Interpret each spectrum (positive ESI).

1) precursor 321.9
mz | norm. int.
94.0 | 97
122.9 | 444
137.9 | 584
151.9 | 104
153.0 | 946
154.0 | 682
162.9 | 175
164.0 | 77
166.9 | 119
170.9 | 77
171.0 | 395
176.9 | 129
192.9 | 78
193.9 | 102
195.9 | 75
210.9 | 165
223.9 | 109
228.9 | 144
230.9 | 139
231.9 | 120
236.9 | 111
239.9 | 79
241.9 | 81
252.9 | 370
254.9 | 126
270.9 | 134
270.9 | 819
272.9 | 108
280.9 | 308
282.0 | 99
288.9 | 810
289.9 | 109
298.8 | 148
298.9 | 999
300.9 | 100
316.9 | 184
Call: Likely inorganic or metal-containing ion. This scan alone may not settle the call. Estimated probability 0.67. Observed at 6.9 min.

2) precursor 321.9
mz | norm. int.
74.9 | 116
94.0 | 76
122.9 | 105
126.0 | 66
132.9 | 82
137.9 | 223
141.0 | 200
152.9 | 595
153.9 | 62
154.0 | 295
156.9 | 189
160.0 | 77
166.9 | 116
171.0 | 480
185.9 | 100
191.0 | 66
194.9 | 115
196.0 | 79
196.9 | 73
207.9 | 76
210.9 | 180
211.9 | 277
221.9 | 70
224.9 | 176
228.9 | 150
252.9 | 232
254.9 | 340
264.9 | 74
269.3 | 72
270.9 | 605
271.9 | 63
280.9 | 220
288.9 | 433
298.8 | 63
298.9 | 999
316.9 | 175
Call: Likely inorganic or metal-containing ion. This scan alone may not settle the call. Estimated probability 0.74. Observed at 6.6 min.

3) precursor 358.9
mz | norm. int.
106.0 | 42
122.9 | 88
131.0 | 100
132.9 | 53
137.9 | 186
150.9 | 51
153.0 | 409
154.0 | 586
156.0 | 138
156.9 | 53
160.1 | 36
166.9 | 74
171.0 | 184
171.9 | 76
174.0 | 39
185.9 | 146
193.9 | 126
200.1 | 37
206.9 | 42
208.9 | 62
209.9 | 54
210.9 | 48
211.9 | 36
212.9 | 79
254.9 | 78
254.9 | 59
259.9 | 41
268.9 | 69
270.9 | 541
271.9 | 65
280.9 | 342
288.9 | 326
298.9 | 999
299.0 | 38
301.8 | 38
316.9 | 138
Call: Likely inorganic or metal-containing ion. This scan alone may not settle the call. Estimated probability 0.67. Observed at 6.6 min.

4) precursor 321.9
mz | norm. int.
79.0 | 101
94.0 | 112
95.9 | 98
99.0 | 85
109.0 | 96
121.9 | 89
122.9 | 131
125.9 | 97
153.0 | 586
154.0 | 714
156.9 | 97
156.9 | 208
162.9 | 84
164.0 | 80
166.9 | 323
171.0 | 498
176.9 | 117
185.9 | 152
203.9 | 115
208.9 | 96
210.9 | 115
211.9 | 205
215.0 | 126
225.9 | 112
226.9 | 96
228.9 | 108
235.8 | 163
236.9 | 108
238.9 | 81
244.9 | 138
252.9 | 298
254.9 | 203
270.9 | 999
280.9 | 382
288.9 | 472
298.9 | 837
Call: Likely inorganic or metal-containing ion. This scan alone may not settle the call. Estimated probability 0.63. Observed at 6.1 min.

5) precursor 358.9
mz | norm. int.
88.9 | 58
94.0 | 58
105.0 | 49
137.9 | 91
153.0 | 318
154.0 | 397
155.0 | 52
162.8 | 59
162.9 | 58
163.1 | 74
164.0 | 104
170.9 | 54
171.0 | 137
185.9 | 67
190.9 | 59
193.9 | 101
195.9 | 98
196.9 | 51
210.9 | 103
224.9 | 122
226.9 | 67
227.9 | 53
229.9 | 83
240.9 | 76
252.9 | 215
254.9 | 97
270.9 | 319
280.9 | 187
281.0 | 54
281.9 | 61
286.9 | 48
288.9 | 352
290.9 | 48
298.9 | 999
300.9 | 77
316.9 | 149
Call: Likely inorganic or metal-containing ion. This scan alone may not settle the call. Estimated probability 0.59. Observed at 6.5 min.

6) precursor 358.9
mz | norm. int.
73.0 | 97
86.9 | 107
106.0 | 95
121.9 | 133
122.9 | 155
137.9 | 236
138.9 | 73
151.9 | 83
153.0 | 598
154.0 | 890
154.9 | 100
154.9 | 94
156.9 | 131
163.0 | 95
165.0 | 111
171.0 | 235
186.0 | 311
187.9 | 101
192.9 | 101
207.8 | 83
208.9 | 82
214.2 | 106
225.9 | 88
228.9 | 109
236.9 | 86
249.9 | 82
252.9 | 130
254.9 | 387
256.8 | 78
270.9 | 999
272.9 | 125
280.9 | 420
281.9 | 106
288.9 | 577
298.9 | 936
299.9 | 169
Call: Likely inorganic or metal-containing ion. This scan alone may not settle the call. Estimated probability 0.65. Observed at 6.0 min.

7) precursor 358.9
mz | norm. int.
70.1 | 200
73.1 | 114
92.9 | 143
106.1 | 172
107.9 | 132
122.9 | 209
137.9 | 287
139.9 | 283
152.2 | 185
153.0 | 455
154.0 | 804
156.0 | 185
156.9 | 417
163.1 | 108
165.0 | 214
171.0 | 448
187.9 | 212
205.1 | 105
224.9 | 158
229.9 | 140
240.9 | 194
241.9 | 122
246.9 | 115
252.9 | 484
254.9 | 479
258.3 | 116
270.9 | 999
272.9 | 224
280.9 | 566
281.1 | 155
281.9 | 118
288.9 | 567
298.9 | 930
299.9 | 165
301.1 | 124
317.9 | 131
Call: Likely inorganic or metal-containing ion. This scan alone may not settle the call. Estimated probability 0.77. Observed at 6.3 min.

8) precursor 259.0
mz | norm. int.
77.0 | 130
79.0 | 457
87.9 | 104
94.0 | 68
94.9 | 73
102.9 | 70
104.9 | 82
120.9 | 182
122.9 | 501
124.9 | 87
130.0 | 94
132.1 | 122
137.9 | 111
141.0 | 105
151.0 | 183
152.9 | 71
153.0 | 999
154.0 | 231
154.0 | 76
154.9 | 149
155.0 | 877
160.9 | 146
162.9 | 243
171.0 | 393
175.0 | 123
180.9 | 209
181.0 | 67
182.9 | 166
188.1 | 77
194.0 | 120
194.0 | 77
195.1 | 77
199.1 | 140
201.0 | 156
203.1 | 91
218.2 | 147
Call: Likely inorganic or metal-containing ion. Estimated probability 0.80. Observed at 6.7 min.

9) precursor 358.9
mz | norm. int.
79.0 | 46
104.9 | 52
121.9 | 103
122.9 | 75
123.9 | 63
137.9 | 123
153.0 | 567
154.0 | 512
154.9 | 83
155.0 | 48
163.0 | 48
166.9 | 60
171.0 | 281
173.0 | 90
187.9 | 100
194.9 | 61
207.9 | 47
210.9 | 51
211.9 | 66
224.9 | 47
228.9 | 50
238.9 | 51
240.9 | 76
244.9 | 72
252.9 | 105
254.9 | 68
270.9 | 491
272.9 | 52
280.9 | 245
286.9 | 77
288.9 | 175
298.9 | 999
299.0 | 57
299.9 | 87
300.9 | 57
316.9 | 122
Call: Likely inorganic or metal-containing ion. Estimated probability 0.80. Observed at 6.5 min.

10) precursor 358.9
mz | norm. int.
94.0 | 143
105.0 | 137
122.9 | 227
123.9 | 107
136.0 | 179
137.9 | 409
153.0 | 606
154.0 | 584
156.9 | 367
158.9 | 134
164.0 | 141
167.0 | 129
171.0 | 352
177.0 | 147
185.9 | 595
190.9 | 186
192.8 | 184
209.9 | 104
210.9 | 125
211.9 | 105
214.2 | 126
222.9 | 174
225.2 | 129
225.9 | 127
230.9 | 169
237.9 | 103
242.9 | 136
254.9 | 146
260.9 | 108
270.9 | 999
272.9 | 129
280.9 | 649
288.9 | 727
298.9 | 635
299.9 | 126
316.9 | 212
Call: Likely inorganic or metal-containing ion. This scan alone may not settle the call. Estimated probability 0.77. Observed at 6.3 min.

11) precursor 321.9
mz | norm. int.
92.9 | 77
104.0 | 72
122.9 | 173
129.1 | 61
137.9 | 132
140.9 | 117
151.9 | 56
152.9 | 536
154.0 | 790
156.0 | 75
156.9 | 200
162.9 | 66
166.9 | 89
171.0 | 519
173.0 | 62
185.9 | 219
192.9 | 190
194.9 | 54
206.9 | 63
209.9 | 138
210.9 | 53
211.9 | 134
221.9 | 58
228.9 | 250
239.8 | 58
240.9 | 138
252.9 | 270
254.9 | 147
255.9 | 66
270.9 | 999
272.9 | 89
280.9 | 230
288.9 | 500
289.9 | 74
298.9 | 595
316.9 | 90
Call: Likely inorganic or metal-containing ion. This scan alone may not settle the call. Estimated probability 0.69. Observed at 6.6 min.

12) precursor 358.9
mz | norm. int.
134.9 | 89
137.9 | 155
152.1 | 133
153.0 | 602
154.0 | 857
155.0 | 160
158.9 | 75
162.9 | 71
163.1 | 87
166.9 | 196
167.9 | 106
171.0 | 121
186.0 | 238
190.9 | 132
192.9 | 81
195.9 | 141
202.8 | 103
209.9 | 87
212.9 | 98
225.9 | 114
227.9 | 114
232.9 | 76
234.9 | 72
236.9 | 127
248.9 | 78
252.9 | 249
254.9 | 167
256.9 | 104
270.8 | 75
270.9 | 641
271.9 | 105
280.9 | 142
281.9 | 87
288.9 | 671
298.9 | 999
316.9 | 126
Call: Likely inorganic or metal-containing ion. This scan alone may not settle the call. Estimated probability 0.78. Observed at 6.2 min.

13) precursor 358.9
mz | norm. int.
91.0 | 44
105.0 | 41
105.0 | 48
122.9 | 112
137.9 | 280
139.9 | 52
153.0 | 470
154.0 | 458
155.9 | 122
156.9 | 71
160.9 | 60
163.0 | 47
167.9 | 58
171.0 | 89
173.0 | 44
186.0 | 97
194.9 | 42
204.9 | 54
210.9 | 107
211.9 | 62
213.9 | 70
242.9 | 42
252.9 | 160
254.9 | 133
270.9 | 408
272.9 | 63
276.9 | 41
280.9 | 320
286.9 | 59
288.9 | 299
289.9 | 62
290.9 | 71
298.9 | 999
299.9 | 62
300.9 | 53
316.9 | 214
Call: Likely inorganic or metal-containing ion. Estimated probability 0.80. Observed at 6.7 min.

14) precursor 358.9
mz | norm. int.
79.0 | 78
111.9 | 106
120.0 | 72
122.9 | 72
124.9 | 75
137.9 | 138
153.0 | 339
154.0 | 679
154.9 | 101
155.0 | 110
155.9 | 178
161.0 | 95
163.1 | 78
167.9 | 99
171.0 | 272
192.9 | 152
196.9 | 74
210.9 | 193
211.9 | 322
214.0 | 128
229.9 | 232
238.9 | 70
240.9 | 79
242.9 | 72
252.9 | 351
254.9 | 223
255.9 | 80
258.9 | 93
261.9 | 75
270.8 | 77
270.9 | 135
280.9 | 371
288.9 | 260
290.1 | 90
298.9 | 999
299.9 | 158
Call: Likely inorganic or metal-containing ion. This scan alone may not settle the call. Estimated probability 0.74. Observed at 6.0 min.

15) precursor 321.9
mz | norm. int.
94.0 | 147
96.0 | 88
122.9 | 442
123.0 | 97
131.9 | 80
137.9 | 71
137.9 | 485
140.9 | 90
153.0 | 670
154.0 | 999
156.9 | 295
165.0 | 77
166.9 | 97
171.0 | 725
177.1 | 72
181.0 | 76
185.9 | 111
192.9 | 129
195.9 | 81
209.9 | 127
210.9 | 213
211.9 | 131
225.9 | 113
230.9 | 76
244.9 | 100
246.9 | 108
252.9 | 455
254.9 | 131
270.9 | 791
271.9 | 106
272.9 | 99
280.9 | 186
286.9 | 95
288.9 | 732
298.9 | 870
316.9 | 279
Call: Likely inorganic or metal-containing ion. Estimated probability 0.80. Observed at 6.6 min.

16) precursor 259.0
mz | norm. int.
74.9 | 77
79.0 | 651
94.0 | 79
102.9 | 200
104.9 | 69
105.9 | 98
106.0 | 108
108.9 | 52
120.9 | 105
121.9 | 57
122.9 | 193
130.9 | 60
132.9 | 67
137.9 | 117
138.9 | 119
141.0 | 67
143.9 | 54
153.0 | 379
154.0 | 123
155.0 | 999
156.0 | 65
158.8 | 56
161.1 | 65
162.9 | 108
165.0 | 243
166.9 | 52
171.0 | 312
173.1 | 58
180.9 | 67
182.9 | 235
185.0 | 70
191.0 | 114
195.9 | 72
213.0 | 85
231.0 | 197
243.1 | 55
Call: Likely inorganic or metal-containing ion. This scan alone may not settle the call. Estimated probability 0.78. Observed at 6.9 min.

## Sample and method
Acquired on: Maxis II HD Bruker q-TOF
Run type: standard
Title: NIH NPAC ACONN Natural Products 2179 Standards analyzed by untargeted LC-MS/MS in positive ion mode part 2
